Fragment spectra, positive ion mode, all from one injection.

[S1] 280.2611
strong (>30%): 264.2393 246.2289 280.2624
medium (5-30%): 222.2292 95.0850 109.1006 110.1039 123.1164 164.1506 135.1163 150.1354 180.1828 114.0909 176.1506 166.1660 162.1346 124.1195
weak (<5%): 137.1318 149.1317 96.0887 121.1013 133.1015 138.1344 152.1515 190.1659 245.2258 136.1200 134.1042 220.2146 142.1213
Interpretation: Composition C18H34NO+; not identified further. A better scan would help confirm this. Some main peaks are unassigned, so the spectrum may be mixed. Elutes at 13.5 min.

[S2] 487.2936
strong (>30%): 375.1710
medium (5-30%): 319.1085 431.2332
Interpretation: [M+H]+ of C29H43O4P; best candidate, uncertain: CC(C)(C)c1cc2c(c(C(C)(C)C)c1)OP(=O)(O)Oc1c(cc(C(C)(C)C)cc1C(C)(C)C)C2. Likely class: Organic phosphoric acids and derivatives. Elutes at 13.3 min.
Ranked candidates for C29H43O4P [M+H]+: CC(C)(C)c1cc2c(c(C(C)(C)C)c1)OP(=O)(O)Oc1c(cc(C(C)(C)C)cc1C(C)(C)C)C2 54%; CC(C)(C)c1ccc2c(C(C)(C)C)c1Cc1c(C(C)(C)C)ccc(c1C(C)(C)C)OP(=O)(O)O2 4%; COP1(=O)Oc2c(cc(C(C)(C)C)cc2C(C)(C)C)-c2cc(C(C)(C)C)cc(C(C)(C)C)c2O1 4%; CC(C)(C)c1cc2c(c(C(C)(C)C)c1)Cc1c(cc(C(C)(C)C)cc1C(C)(C)C)OP(=O)(O)O2 4%; other 34%
Peak formulas, by exact mass: 319.1085 C17H20O4P+; 375.1710 C21H28O4P+; 431.2332 C25H36O4P+ loss of C4H8

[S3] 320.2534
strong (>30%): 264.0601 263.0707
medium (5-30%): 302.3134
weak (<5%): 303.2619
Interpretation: Best ion formula, uncertain: C18H35NNaO2+. This ion alone may not settle the call. Elutes at 13.4 min.

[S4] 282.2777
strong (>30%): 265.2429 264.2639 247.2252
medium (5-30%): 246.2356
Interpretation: Composition C18H36NO+; not identified further. A better scan would help confirm this. Some main peaks are unassigned, so the spectrum may be mixed. Elutes at 13.3 min.

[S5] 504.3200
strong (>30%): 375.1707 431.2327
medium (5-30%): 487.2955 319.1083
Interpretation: Best ion formula, uncertain: C29H47NO4P+. Elutes at 13.3 min.
Ranked candidates for C29H43O4P [M+NH4]+: CC(C)(C)c1cc2c(c(C(C)(C)C)c1)OP(=O)(O)Oc1c(cc(C(C)(C)C)cc1C(C)(C)C)C2 47%; other 53%
Peak formulas, by exact mass: 319.1083 C17H20O4P+; 375.1707 C21H28O4P+; 431.2327 C25H36O4P+ loss of C4H11N; 487.2955 C29H44O4P+ loss of NH3

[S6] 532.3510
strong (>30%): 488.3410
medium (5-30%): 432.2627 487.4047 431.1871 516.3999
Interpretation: Formula candidates: C31H51NO4P+, score 0.08. Elutes at 13.8 min.

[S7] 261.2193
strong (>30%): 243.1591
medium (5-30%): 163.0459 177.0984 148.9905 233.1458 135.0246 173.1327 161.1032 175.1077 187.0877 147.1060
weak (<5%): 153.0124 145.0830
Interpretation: Composition C18H29O+; not identified further. A better scan would help confirm this. Some main peaks are unassigned, so the spectrum may be mixed. Elutes at 13.5 min.

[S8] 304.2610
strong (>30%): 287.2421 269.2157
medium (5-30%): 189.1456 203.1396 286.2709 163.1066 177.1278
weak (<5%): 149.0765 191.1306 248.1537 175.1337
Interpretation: Composition C20H34NO+; not identified further. A better scan would help confirm this. Some main peaks are unassigned, so the spectrum may be mixed. Elutes at 13.3 min.

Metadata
Sample origin: Homo sapiens
Mass spectrometer: LTQ Orbitrap Velos
Study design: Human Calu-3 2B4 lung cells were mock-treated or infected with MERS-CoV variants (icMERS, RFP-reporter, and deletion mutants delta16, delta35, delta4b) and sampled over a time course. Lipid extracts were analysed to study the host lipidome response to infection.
Run details: method: lipidomics, positive mode; time: 24 hours; material: Calu-3 2B4 cells; treatment: MERS-CoV delta4b mutant infection
Study: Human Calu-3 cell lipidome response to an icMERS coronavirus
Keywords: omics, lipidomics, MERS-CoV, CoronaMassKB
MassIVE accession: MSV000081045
